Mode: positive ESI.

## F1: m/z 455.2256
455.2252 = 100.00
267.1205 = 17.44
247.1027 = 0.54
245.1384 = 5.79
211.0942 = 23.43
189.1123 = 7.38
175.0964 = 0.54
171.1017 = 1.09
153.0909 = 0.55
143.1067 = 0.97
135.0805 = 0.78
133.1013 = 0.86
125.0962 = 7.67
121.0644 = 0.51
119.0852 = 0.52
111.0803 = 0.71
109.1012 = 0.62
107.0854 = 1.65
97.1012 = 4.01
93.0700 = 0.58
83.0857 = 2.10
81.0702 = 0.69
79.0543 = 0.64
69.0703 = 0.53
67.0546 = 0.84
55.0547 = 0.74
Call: Ion formula probably C21H36NaO9+. It comes off at 3.9 min.
Fragment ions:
  m/z 83.0857 C6H11+
  m/z 97.1012 C7H13+
  m/z 107.0854 C8H11+
  m/z 125.0962 C8H13O+
  m/z 143.1067 C8H15O2+
  m/z 171.1017 C9H15O3+
  m/z 189.1123 C9H17O4+
  m/z 211.0942 C9H16NaO4+
  m/z 245.1384 C12H21O5+
  m/z 267.1205 C12H20NaO5+
  m/z 455.2252 C21H36NaO9+ precursor

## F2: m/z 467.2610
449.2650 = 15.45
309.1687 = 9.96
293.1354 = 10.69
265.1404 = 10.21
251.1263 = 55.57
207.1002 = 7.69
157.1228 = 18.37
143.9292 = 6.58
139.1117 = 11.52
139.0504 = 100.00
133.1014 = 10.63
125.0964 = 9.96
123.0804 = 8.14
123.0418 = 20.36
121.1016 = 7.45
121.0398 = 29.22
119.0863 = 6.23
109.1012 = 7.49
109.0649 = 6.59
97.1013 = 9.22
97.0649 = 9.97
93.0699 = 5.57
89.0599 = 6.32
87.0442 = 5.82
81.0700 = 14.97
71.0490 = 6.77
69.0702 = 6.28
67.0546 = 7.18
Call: Ion formula probably C23H40NaO8+. It comes off at 3.8 min.
Fragment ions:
  m/z 67.0546 C5H7+
  m/z 69.0702 C5H9+
  m/z 71.0490 C4H7O+
  m/z 81.0700 C6H9+
  m/z 87.0442 C4H7O2+
  m/z 89.0599 C4H9O2+
  m/z 93.0699 C7H9+
  m/z 97.0649 C6H9O+
  m/z 97.1013 C7H13+
  m/z 109.0649 C7H9O+
  m/z 109.1012 C8H13+
  m/z 119.0863 C9H11+
  m/z 121.1016 C9H13+
  m/z 123.0418 C5H8NaO2+
  m/z 123.0804 C8H11O+
  m/z 125.0964 C8H13O+
  m/z 133.1014 C10H13+
  m/z 139.1117 C9H15O+
  m/z 157.1228 C9H17O2+
  m/z 207.1002 C10H16NaO3+
  m/z 251.1263 C12H20NaO4+
  m/z 265.1404 C13H22NaO4+
  m/z 293.1354 C14H22NaO5+

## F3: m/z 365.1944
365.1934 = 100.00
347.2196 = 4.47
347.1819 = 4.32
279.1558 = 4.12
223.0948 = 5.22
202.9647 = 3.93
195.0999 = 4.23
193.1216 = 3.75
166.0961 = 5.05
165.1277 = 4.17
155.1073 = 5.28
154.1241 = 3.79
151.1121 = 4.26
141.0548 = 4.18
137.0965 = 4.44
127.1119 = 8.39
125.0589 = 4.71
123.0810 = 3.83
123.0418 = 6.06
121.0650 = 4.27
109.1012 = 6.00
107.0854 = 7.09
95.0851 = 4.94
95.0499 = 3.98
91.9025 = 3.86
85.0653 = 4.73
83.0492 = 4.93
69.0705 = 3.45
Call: Likely formula C18H30O6 ([M+Na]+, ion C18H30NaO6+). This scan alone may not settle the call. It comes off at 3.9 min.
Fragment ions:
  m/z 69.0705 C5H9+
  m/z 83.0492 C5H7O+
  m/z 85.0653 C5H9O+
  m/z 95.0499 C6H7O+
  m/z 95.0851 C7H11+
  m/z 107.0854 C8H11+
  m/z 109.1012 C8H13+
  m/z 121.0650 C8H9O+
  m/z 123.0418 C5H8NaO2+
  m/z 123.0810 C8H11O+
  m/z 125.0589 C7H9O2+
  m/z 127.1119 C8H15O+
  m/z 137.0965 C9H13O+
  m/z 141.0548 C7H9O3+
  m/z 151.1121 C10H15O+
  m/z 155.1073 C9H15O2+
  m/z 165.1277 C11H17O+
  m/z 193.1216 C12H17O2+
  m/z 195.0999 C9H16NaO3+
  m/z 223.0948 C10H16NaO4+
  m/z 347.1819 C18H28NaO5+
  m/z 365.1934 C18H30NaO6+ precursor

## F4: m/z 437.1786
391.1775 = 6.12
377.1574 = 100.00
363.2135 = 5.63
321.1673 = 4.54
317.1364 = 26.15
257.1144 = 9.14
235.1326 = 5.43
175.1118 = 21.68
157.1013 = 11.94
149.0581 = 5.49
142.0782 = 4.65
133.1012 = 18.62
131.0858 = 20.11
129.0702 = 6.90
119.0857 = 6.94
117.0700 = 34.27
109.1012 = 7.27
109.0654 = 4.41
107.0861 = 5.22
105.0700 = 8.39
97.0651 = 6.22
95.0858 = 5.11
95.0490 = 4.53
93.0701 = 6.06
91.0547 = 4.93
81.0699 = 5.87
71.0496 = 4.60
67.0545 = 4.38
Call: Formula candidates: C15H34O12P+, score 0.23; C20H30NaO9+, score 0.15. Losses from the precursor: C2H4O2 to 377.1574. Low-mass fragments fit 157.1013 C12H13+, 133.1012 C10H13+, 131.0858 C10H11+, 129.0702 C10H9+, 119.0857 C9H11+, 117.0700 C9H9+, 109.1012 C8H13+, 107.0861 C8H11+, 105.0700 C8H9+, 97.0651 C6H9O+, 95.0858 C7H11+, 93.0701 C7H9+, 81.0699 C6H9+. It comes off at 3.9 min.

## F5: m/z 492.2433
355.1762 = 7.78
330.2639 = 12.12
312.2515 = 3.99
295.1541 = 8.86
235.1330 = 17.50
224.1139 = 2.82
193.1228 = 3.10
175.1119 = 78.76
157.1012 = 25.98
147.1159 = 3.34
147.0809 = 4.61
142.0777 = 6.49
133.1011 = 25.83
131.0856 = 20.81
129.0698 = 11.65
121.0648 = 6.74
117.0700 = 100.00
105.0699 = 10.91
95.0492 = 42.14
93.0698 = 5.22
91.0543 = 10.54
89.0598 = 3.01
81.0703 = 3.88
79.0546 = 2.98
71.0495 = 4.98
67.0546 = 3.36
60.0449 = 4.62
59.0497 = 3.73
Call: Likely formula C22H34O11 ([M+NH4]+, ion C22H38NO11+). It comes off at 3.9 min.
Fragment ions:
  m/z 71.0495 C4H7O+
  m/z 91.0543 C7H7+
  m/z 93.0698 C7H9+
  m/z 95.0492 C6H7O+
  m/z 105.0699 C8H9+
  m/z 117.0700 C9H9+
  m/z 121.0648 C8H9O+
  m/z 129.0698 C10H9+
  m/z 131.0856 C10H11+
  m/z 133.1011 C10H13+
  m/z 147.0809 C10H11O+
  m/z 157.1012 C12H13+
  m/z 175.1119 C12H15O+
  m/z 235.1330 C14H19O3+
  m/z 295.1541 C16H23O5+
  m/z 330.2639 C18H36NO4+
  m/z 355.1762 C18H27O7+

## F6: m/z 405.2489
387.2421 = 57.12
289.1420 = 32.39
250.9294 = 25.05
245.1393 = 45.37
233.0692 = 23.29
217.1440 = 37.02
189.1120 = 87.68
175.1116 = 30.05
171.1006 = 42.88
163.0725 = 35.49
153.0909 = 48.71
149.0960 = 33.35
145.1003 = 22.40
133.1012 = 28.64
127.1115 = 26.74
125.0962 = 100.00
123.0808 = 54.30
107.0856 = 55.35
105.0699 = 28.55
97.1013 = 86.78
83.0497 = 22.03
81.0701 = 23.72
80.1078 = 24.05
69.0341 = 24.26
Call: Ion formula probably C20H37O8+. It comes off at 3.9 min.
Fragment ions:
  m/z 69.0341 C4H5O+
  m/z 81.0701 C6H9+
  m/z 83.0497 C5H7O+
  m/z 97.1013 C7H13+
  m/z 105.0699 C8H9+
  m/z 107.0856 C8H11+
  m/z 123.0808 C8H11O+
  m/z 125.0962 C8H13O+
  m/z 127.1115 C8H15O+
  m/z 133.1012 C10H13+
  m/z 149.0960 C10H13O+
  m/z 153.0909 C9H13O2+
  m/z 175.1116 C12H15O+
  m/z 189.1120 C9H17O4+
  m/z 217.1440 C11H21O4+
  m/z 245.1393 C12H21O5+

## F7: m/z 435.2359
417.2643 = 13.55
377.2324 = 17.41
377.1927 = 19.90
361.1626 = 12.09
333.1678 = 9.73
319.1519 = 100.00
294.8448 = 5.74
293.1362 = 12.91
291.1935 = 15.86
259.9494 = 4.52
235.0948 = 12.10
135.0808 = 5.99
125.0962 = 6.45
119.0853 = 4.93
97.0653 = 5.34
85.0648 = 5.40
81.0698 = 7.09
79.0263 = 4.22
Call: Ion formula probably C22H36NaO7+. It comes off at 3.8 min.
Fragment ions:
  m/z 81.0698 C6H9+
  m/z 85.0648 C5H9O+
  m/z 97.0653 C6H9O+
  m/z 119.0853 C9H11+
  m/z 125.0962 C8H13O+
  m/z 135.0808 C9H11O+
  m/z 235.0948 C11H16NaO4+
  m/z 291.1935 C16H28NaO3+
  m/z 293.1362 C14H22NaO5+
  m/z 319.1519 C16H24NaO5+
  m/z 333.1678 C17H26NaO5+
  m/z 361.1626 C18H26NaO6+
  m/z 377.1927 C19H30NaO6+
  m/z 377.2324 C22H33O5+

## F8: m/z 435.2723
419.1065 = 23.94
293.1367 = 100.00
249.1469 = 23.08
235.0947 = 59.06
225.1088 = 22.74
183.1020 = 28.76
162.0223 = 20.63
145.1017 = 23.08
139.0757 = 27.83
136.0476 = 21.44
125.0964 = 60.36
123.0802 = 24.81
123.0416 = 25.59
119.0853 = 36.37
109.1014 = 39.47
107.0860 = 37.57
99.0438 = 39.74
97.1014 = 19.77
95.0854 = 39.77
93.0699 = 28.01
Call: Formula candidates: C23H40NaO6+, score 0.11. Low-mass fragments fit 145.1017 C11H13+, 139.0757 C8H11O2+, 125.0964 C8H13O+, 123.0802 C8H11O+, 119.0853 C9H11+, 109.1014 C8H13+, 107.0860 C8H11+, 99.0438 C5H7O2+, 97.1014 C7H13+, 95.0854 C7H11+, 93.0699 C7H9+. It comes off at 4.0 min.

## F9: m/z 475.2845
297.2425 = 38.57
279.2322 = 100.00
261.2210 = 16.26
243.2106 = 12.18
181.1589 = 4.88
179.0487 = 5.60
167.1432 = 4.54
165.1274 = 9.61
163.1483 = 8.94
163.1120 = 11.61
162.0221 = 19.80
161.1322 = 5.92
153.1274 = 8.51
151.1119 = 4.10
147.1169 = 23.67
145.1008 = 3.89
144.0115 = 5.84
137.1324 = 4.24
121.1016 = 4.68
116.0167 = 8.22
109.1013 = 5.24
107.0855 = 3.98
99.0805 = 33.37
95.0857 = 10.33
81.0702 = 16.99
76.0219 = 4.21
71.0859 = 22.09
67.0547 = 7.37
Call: Formula candidates: C31H39O4+, score 0.74. Assuming C31H39O4+: assigned ions: 279.2322 C18H31O2+, 261.2210 C18H29O+, 243.2106 C18H27+, 181.1589 C12H21O+, 179.0487 C13H7O+, 167.1432 C11H19O+, 165.1274 C11H17O+, 163.1483 C12H19+, 163.1120 C11H15O+, 161.1322 C12H17+, 153.1274 C10H17O+, 151.1119 C10H15O+, 147.1169 C11H15+, 137.1324 C10H17+, 121.1016 C9H13+, 109.1013 C8H13+, 99.0805 C6H11O+, 95.0857 C7H11+, 81.0702 C6H9+, 71.0859 C5H11+, 67.0547 C5H7+. It comes off at 4.0 min.

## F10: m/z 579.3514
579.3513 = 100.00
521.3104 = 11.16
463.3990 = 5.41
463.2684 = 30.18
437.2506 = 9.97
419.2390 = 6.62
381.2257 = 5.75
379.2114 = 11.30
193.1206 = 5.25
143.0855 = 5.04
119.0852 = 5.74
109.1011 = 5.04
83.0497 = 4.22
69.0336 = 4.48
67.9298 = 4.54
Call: Formula candidates: C30H52NaO9+, score 0.09. Low-mass fragments fit 143.0855 C11H11+, 119.0852 C9H11+, 109.1011 C8H13+, 83.0497 C5H7O+, 69.0336 C4H5O+. It comes off at 3.8 min.

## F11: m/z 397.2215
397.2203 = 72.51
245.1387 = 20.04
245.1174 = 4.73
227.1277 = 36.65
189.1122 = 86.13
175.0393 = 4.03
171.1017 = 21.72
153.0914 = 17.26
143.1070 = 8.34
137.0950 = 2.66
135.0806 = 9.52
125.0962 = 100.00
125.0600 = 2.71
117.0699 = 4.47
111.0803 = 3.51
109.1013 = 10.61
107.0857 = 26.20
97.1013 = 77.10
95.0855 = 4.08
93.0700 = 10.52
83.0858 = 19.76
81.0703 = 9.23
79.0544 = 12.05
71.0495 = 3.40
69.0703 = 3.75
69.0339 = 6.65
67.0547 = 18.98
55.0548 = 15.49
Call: Ion formula probably C21H33O7+. Another ion of the same compound would help confirm this. It comes off at 3.9 min.
Fragment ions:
  m/z 55.0548 C4H7+
  m/z 67.0547 C5H7+
  m/z 69.0339 C4H5O+
  m/z 79.0544 C6H7+
  m/z 81.0703 C6H9+
  m/z 83.0858 C6H11+
  m/z 93.0700 C7H9+
  m/z 95.0855 C7H11+
  m/z 97.1013 C7H13+
  m/z 107.0857 C8H11+
  m/z 109.1013 C8H13+
  m/z 117.0699 C9H9+
  m/z 125.0962 C8H13O+
  m/z 135.0806 C9H11O+
  m/z 143.1070 C8H15O2+
  m/z 153.0914 C9H13O2+
  m/z 171.1017 C9H15O3+
  m/z 175.0393 C10H7O3+
  m/z 189.1122 C9H17O4+
  m/z 227.1277 C12H19O4+
  m/z 245.1387 C12H21O5+
  m/z 397.2203 C21H33O7+ precursor

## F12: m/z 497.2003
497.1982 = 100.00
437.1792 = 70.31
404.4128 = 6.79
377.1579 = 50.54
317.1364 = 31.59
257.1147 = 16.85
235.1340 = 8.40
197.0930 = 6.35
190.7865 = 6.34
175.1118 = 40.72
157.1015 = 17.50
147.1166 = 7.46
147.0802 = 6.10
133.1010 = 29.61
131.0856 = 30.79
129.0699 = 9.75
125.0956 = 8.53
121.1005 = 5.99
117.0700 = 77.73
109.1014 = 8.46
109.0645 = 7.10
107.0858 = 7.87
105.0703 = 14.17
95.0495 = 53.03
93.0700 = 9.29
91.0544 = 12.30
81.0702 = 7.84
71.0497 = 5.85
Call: Likely formula C22H34O11 ([M+Na]+, ion C22H34NaO11+). It comes off at 3.9 min.
Fragment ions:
  m/z 71.0497 C4H7O+
  m/z 81.0702 C6H9+
  m/z 91.0544 C7H7+
  m/z 93.0700 C7H9+
  m/z 95.0495 C6H7O+
  m/z 105.0703 C8H9+
  m/z 107.0858 C8H11+
  m/z 109.0645 C7H9O+
  m/z 109.1014 C8H13+
  m/z 117.0700 C9H9+
  m/z 121.1005 C9H13+
  m/z 125.0956 C8H13O+
  m/z 129.0699 C10H9+
  m/z 131.0856 C10H11+
  m/z 133.1010 C10H13+
  m/z 147.0802 C10H11O+
  m/z 147.1166 C11H15+
  m/z 157.1015 C12H13+
  m/z 175.1118 C12H15O+
  m/z 197.0930 C12H14NaO+
  m/z 235.1340 C14H19O3+
  m/z 257.1147 C14H18NaO3+
  m/z 317.1364 C16H22NaO5+
  m/z 377.1579 C18H26NaO7+
  m/z 437.1792 C20H30NaO9+
  m/z 497.1982 C22H34NaO11+ precursor

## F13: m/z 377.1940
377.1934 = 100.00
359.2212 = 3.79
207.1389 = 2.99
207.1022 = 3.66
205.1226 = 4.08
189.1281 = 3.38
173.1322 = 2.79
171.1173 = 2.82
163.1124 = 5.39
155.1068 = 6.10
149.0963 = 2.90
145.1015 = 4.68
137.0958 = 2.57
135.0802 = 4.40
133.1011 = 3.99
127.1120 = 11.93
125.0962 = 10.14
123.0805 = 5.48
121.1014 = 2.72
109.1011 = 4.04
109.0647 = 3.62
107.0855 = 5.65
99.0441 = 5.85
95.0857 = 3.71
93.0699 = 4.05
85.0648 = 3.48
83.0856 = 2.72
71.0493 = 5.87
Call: Ion formula probably C19H30NaO6+. Another ion of the same compound would help confirm this. It comes off at 3.9 min.
Fragment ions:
  m/z 71.0493 C4H7O+
  m/z 83.0856 C6H11+
  m/z 85.0648 C5H9O+
  m/z 93.0699 C7H9+
  m/z 95.0857 C7H11+
  m/z 99.0441 C5H7O2+
  m/z 107.0855 C8H11+
  m/z 109.0647 C7H9O+
  m/z 109.1011 C8H13+
  m/z 121.1014 C9H13+
  m/z 123.0805 C8H11O+
  m/z 125.0962 C8H13O+
  m/z 127.1120 C8H15O+
  m/z 133.1011 C10H13+
  m/z 135.0802 C9H11O+
  m/z 137.0958 C9H13O+
  m/z 145.1015 C11H13+
  m/z 149.0963 C10H13O+
  m/z 155.1068 C9H15O2+
  m/z 163.1124 C11H15O+
  m/z 171.1173 C13H15+
  m/z 173.1322 C13H17+
  m/z 189.1281 C13H17O+
  m/z 205.1226 C13H17O2+
  m/z 207.1022 C12H15O3+
  m/z 207.1389 C13H19O2+
  m/z 377.1934 C19H30NaO6+ precursor

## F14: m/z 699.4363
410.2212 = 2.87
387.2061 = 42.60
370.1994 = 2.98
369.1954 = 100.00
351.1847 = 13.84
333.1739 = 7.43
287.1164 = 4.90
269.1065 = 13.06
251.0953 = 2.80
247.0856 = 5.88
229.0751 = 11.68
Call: Formula candidates: C39H65NaO7P+, score 0.22. It comes off at 3.8 min.

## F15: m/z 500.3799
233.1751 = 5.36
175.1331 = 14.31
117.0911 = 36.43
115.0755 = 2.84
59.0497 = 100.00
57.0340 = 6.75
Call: Likely PPG (8), CC(O)COC(C)COC(C)COC(C)COC(C)COC(C)COC(C)COC(C)CO (C24H50O9, [M+NH4]+). Class: Organooxygen compounds. It comes off at 4.0 min.
Fragment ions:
  m/z 57.0340 C3H5O+
  m/z 59.0497 C3H7O+
  m/z 117.0911 C6H13O2+
  m/z 175.1331 C9H19O3+
  m/z 233.1751 C12H25O4+
Possible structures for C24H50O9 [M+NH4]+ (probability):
  PPG (8), CC(O)COC(C)COC(C)COC(C)COC(C)COC(C)COC(C)COC(C)CO 72%
  CC(O)COC(C)COC(C)COC(C)COCC(C)OCC(C)OCC(C)OCC(C)O 6%
  not listed 22%

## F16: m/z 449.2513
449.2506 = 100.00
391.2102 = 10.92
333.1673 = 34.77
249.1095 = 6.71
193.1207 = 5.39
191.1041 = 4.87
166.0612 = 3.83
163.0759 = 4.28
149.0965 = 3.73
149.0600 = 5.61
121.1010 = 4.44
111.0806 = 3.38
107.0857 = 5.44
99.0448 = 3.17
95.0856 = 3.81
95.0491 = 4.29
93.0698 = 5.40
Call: Likely formula C23H38O7 ([M+Na]+, ion C23H38NaO7+). It comes off at 3.9 min.
Fragment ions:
  m/z 93.0698 C7H9+
  m/z 95.0491 C6H7O+
  m/z 95.0856 C7H11+
  m/z 99.0448 C5H7O2+
  m/z 107.0857 C8H11+
  m/z 111.0806 C7H11O+
  m/z 121.1010 C9H13+
  m/z 149.0600 C9H9O2+
  m/z 149.0965 C10H13O+
  m/z 163.0759 C10H11O2+
  m/z 191.1041 C10H16NaO2+
  m/z 193.1207 C10H18NaO2+
  m/z 249.1095 C12H18NaO4+
  m/z 333.1673 C17H26NaO5+
  m/z 391.2102 C20H32NaO6+
  m/z 449.2506 C23H38NaO7+ precursor

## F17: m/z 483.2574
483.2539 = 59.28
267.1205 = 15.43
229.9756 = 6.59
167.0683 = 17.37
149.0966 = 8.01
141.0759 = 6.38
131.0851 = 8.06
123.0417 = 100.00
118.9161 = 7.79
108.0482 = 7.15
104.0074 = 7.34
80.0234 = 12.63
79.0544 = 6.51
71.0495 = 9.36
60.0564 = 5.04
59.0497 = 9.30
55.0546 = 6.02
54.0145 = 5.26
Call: Low-mass fragments fit 149.0966 C10H13O+, 131.0851 C10H11+, 79.0544 C6H7+, 71.0495 C4H7O+, 59.0497 C3H7O+, 55.0546 C4H7+. It comes off at 3.9 min.

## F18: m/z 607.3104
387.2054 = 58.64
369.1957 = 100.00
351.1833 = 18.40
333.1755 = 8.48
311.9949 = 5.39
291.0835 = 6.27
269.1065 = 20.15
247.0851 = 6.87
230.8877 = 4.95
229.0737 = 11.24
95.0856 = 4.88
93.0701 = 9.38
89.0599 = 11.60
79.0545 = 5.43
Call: Ion formula probably C33H43N4O7+. This scan alone may not settle the call. It comes off at 3.8 min.
Fragment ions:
  m/z 79.0545 C6H7+
  m/z 93.0701 C7H9+
  m/z 95.0856 C7H11+
  m/z 229.0737 C13H11NO3+•
  m/z 351.1833 C22H25NO3+•
  m/z 369.1957 C25H25N2O+
  m/z 387.2054 C22H29NO5+•

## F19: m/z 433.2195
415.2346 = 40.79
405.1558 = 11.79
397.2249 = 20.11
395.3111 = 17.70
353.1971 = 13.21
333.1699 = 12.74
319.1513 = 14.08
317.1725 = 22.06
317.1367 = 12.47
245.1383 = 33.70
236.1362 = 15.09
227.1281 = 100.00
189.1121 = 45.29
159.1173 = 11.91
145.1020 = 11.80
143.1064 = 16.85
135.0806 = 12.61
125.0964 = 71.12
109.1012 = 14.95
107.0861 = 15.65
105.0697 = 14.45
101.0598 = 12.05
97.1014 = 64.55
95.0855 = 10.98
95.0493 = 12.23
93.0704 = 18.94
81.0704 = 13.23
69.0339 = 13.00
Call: Formula candidates: C22H34NaO7+, score 0.10. Low-mass fragments fit 159.1173 C12H15+, 143.1064 C8H15O2+, 135.0806 C9H11O+, 125.0964 C8H13O+, 109.1012 C8H13+, 107.0861 C8H11+, 105.0697 C8H9+, 101.0598 C5H9O2+, 97.1014 C7H13+, 95.0855 C7H11+, 95.0493 C6H7O+, 93.0704 C7H9+, 81.0704 C6H9+, 69.0339 C4H5O+. It comes off at 4.0 min.

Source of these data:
Sample origin: Homo sapiens
Acquired on: Q Exactive
Preparation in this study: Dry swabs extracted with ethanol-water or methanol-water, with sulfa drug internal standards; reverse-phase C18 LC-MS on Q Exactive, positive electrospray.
Run details: method: C18 reverse phase, positive ESI, Q Exactive; material: skin swab; clinical group: Staphylococcus aureus device infection; treatment: bacteriophage therapy with antibiotics; extract: ethanol-water (1:1); time: day 9
Title: Bacteriophage
